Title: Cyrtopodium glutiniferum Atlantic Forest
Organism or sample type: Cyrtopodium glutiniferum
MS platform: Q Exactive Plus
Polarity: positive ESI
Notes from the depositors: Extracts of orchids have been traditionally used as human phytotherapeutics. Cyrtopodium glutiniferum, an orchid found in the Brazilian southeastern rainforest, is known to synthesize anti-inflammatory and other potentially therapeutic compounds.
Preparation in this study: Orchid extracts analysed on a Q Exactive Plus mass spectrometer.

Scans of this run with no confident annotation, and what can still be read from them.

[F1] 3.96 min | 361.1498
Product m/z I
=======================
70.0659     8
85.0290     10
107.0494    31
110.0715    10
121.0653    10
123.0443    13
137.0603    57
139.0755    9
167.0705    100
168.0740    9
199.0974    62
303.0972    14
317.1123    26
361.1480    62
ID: Mass differences fit C6H10O5 to 199.0974. Fragments with one fitting formula: 137.0603 C8H9O2+, 123.0443 C7H7O2+, 121.0653 C8H9O+, 110.0715 C5H8N3+, 107.0494 C7H7O+, 85.0290 C4H5O2+.

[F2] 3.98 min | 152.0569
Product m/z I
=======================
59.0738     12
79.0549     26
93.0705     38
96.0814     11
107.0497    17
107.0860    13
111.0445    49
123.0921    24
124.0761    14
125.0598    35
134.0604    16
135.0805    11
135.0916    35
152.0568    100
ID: Tentative composition C5H6N5O+. Some main peaks are unassigned, so the spectrum may be mixed.

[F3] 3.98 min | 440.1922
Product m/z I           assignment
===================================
88.0761     8
95.0494     8           C6H7O+
111.8704    8
131.0496    100         C9H7O+
132.0530    10
137.0599    8           C8H9O2+
161.0596    12          C10H9O2+
163.0755    91          C10H11O2+
164.0793    9
192.0399    45
193.0471    12
219.0760    11
225.0756    10
397.1110    30
ID: Likely formula C21H26O9 ([M+NH4]+, ion C21H30NO9+).

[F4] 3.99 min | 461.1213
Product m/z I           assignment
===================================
51.0604     4
61.0115     4
62.9349     4
85.0288     8           C4H5O2+
90.0558     5
107.0497    65          C7H7O+
116.0712    5
123.0451    7           C7H7O2+
254.8577    5
299.3263    4
461.1200    100         C21H26KO9+ (precursor)
ID: Likely formula C21H26O9 ([M+K]+, ion C21H26KO9+). Another ion of the same compound would help confirm this.

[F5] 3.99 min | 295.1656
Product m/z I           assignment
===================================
69.0343     8           C4H5O+
69.0707     6           C5H9+
81.0343     6           C5H5O+
85.0292     26          C4H5O2+
86.0971     100         C5H12N+
87.1004     5
88.0763     12          C4H10NO+
109.0291    5           C6H5O2+
127.0397    6           C6H7O3+
145.0499    21          C6H9O4+
182.0814    8           C9H12NO3+
184.0195    12
187.0611    5
295.1651    14          C15H23N2O4+ (precursor)
ID: Likely Ile-Tyr, CCC(C)C(N)C(=O)NC(Cc1ccc(O)cc1)C(=O)O or a close isomer (C15H22N2O4, [M+H]+).
Structure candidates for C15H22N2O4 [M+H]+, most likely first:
- Ile-Tyr, CCC(C)C(N)C(=O)NC(Cc1ccc(O)cc1)C(=O)O, p=20%
- H-Leu-Tyr-OH, CC(C)CC(N)C(=O)NC(Cc1ccc(O)cc1)C(=O)O, p=11%
- none of these, p=69%

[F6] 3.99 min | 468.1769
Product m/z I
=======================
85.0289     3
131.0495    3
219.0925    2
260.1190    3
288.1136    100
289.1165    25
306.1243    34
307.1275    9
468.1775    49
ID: Mass differences fit C6H10O5 to 306.1243, C6H12O6 to 288.1136. Formula candidates: C24H26N3O7+ (88% of fragment height). Top candidate: [M+H]+ of C24H25N3O7. If C24H26N3O7+: fragments: 306.1243 C18H16N3O2+, 288.1136 C18H14N3O+.

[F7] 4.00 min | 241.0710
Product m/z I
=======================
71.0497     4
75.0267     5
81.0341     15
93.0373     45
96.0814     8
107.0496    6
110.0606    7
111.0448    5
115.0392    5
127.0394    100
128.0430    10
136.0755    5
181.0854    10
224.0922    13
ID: Fragments with one fitting formula: 127.0394 C6H7O3+, 115.0392 C5H7O3+, 110.0606 C6H8NO+, 107.0496 C7H7O+, 81.0341 C5H5O+.

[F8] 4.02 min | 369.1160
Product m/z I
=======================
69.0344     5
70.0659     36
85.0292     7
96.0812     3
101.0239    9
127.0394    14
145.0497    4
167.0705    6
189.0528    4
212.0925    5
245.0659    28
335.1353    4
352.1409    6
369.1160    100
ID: Mass differences fit C6H12O6 to 189.0528. Fragments with one fitting formula: 127.0394 C6H7O3+, 101.0239 C4H5O3+, 96.0812 C6H10N+, 85.0292 C4H5O2+.

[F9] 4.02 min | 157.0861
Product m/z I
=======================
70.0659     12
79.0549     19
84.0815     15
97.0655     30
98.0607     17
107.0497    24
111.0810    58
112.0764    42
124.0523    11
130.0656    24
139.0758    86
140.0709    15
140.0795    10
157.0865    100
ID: Mass differences fit H2O to 139.0758, CH2O2 to 111.0810, C2H4O2 to 97.0655. Fragments with one fitting formula: 139.0758 C8H11O2+, 112.0764 C6H10NO+, 111.0810 C7H11O+, 98.0607 C5H8NO+, 97.0655 C6H9O+, 84.0815 C5H10N+, 79.0549 C6H7+.

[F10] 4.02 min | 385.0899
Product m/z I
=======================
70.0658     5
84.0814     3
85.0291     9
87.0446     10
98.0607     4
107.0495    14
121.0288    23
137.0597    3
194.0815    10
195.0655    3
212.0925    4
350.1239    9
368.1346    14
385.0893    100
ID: Fragments with one fitting formula: 107.0495 C7H7O+, 98.0607 C5H8NO+, 87.0446 C4H7O2+, 85.0291 C4H5O2+, 84.0814 C5H10N+, 70.0658 C4H8N+.

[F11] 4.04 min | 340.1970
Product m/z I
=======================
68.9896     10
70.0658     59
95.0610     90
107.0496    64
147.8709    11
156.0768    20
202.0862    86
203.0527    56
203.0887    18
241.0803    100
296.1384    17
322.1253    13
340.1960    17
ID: Fragments with one fitting formula: 107.0496 C7H7O+, 95.0610 C5H7N2+, 70.0658 C4H8N+.

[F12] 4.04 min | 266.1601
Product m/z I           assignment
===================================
74.0608     100         C3H8NO+
85.0291     8           C4H5O2+
87.0445     15          C4H7O2+
98.0607     14          C5H8NO+
98.9844     15
105.0704    43          C8H9+
107.0495    9           C7H7O+
120.0811    45          C8H10N+
134.0966    8           C9H12N+
151.0400    8
166.0864    45          C9H12NO2+
203.1183    19
248.1117    35
249.1226    22
ID: Tentative composition C11H24NO6+.

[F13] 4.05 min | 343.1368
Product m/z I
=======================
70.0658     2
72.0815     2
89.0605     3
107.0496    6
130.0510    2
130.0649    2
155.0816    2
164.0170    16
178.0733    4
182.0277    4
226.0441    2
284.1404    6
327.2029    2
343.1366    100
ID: The ion is C14H24NaO8+. Another ion of the same compound would help confirm this.

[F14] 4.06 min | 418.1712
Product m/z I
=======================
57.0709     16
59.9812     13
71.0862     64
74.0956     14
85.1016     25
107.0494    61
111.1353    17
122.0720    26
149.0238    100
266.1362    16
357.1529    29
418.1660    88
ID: Fragments with one fitting formula: 122.0720 C6H8N3+, 107.0494 C7H7O+, 85.1016 C6H13+, 71.0862 C5H11+.

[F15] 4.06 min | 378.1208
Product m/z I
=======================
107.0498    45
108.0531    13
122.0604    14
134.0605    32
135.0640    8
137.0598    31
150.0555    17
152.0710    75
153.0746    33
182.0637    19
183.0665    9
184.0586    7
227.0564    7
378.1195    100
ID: Fragments with one fitting formula: 152.0710 C8H10NO2+, 122.0604 C7H8NO+, 107.0498 C7H7O+.

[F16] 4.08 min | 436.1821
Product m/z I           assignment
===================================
61.0292     4           C2H5O2+
69.0341     13          C4H5O+
73.0292     4           C3H5O2+
85.0291     95          C4H5O2+
87.0445     4
91.0394     11          C3H7O3+
97.0290     12          C5H5O2+
107.0495    4           C7H7O+
109.0291    4           C6H5O2+
127.0395    40          C6H7O3+
145.0499    52          C6H9O4+
163.0605    100         C6H11O5+
164.0638    4
325.1136    17          C12H21O10+
ID: [M+NH4]+ of C18H26O11; a weak lead is OCC1OC(OC2C(CO)OC(Oc3ccccc3)C(O)C2O)C(O)C(O)C1O or something close to it.
Structure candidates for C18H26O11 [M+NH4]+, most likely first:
- OCC1OC(OC2C(Oc3ccccc3)OC(CO)C(O)C2O)C(O)C(O)C1O, p=23%
- OCC1OC(OC2C(CO)OC(Oc3ccccc3)C(O)C2O)C(O)C(O)C1O, p=18%
- none of these, p=59%

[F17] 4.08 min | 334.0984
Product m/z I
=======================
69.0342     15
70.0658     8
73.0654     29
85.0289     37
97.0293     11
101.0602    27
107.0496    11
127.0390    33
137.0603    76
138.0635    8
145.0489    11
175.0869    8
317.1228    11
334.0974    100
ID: Fragments with one fitting formula: 127.0390 C6H7O3+, 107.0496 C7H7O+, 101.0602 C5H9O2+, 97.0293 C5H5O2+, 85.0289 C4H5O2+, 73.0654 C4H9O+, 70.0658 C4H8N+, 69.0342 C4H5O+.

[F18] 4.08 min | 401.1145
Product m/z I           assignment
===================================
88.0222     11          C3H6NS+
99.0560     14          C4H7N2O+
103.0218    10          C4H7OS+
132.0482    13          C5H10NOS+
142.0866    18          C7H12NO2+
159.0591    31          C6H11N2OS+
174.0587    6           C7H12NO2S+
175.0537    11          C6H11N2O2S+
184.0974    10          C9H14NO3+
201.0697    8           C8H13N2O2S+
261.1277    6           C11H21N2O3S+
303.1379    100         C13H23N2O4S+ (loss of H3PO4)
304.1408    18
401.1141    29          C13H26N2O8PS+ (precursor)
ID: [M+H]+ of C13H25N2O8PS; a weak lead is S-acetylphosphopantotheine, CC(=O)SCCNC(=O)CCNC(=O)C(O)C(C)(C)COP(=O)(O)O or something close to it. Class: Carboxylic acids and derivatives.
Structure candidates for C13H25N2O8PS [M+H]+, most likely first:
- S-acetylphosphopantotheine, CC(=O)SCCNC(=O)CCNC(=O)C(O)C(C)(C)COP(=O)(O)O, p=40%
- none of these, p=60%

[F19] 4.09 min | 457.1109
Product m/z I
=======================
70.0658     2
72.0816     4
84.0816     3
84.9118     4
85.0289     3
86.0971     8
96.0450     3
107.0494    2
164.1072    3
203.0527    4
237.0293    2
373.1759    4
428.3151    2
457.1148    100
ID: Fragments with one fitting formula: 164.1072 C10H14NO+, 107.0494 C7H7O+, 96.0450 C5H6NO+, 86.0971 C5H12N+, 85.0289 C4H5O2+, 70.0658 C4H8N+.

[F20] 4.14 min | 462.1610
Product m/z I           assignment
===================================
69.0340     3
85.0292     16          C4H5O2+
90.0554     9
97.0289     3
107.0497    100         C7H7O+
108.0528    6
123.0444    2
127.0394    2
164.0708    22          C9H10NO2+
219.0647    2
283.0831    11          C13H15O7+
445.1601    2
462.1596    18          C19H28NO12+ (precursor)
ID: Tentative composition C19H28NO12+.

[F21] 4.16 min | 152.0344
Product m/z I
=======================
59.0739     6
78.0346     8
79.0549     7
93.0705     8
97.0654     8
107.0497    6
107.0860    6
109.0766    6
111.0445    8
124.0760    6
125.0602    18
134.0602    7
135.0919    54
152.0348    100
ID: The ion is C7H6NO3+. Another ion of the same compound would help confirm this.

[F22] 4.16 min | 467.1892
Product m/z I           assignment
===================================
85.0293     2
107.0494    10          C7H7O+
108.0523    2
128.9344    2
199.0227    16          C6H8NaO6+
287.1258    10          C15H20NaO4+
288.1123    17
301.8528    2
305.1366    70          C15H22NaO5+
306.1373    13
316.0648    2
356.0202    2
361.0753    13
467.1882    100         C21H32NaO10+ (precursor)
ID: Tentative composition C21H32NaO10+.

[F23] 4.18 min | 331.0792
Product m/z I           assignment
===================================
69.0342     3
85.0291     13          C4H5O2+
86.0971     3
97.0289     4
98.9848     21          C2H4KO2+
107.0496    5           C7H7O+
125.0601    19          C7H9O2+
127.0392    4           C6H7O3+
151.0756    8           C9H11O2+
169.0862    100         C9H13O3+
170.0899    7
176.9893    3
331.0793    25          C12H20KO8+ (precursor)
ID: Likely formula C12H20O8 ([M+K]+, ion C12H20KO8+). Another ion of the same compound would help confirm this.

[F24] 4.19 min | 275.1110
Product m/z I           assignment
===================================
71.0500     4
81.0340     5           C5H5O+
107.0497    100         C7H7O+
108.0527    5
109.0287    4
116.0706    4
120.0811    6
127.0393    4           C6H7O3+
152.0707    37
170.0815    56
226.8941    4
257.1272    4
259.1071    4
275.1105    80          C10H20NaO7+ (precursor)
ID: Tentative composition C10H20NaO7+. Another ion of the same compound would help confirm this.

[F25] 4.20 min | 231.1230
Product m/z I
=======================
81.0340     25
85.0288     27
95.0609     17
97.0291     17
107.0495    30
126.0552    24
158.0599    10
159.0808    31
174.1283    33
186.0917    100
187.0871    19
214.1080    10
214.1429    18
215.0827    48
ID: Fragments with one fitting formula: 97.0291 C5H5O2+, 95.0609 C5H7N2+, 85.0288 C4H5O2+, 81.0340 C5H5O+.

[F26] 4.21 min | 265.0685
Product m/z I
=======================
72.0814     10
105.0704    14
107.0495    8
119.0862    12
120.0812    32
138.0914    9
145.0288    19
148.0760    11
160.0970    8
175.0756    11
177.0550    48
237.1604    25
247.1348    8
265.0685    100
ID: Fragments with one fitting formula: 107.0495 C7H7O+, 105.0704 C8H9+, 72.0814 C4H10N+.

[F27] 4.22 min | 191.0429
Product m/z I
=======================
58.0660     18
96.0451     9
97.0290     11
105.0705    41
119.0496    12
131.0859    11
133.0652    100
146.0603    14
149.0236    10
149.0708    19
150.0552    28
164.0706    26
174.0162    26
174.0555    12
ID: The ion is C7H8N2NaO3+. Another ion of the same compound would help confirm this.

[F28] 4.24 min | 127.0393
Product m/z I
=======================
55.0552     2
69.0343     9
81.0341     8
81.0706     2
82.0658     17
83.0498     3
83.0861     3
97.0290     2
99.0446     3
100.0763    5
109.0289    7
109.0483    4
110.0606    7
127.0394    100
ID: The ion is C6H7O3+.

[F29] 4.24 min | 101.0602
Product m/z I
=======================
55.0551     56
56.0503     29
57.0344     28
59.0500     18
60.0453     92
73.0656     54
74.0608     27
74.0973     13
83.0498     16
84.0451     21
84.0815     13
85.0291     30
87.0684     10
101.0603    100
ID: Mass differences fit H2O to 83.0498, CO to 73.0656, C2H2O to 59.0500, CH2O2 to 55.0551. Fragments with one fitting formula: 85.0291 C4H5O2+, 83.0498 C5H7O+, 73.0656 C4H9O+.
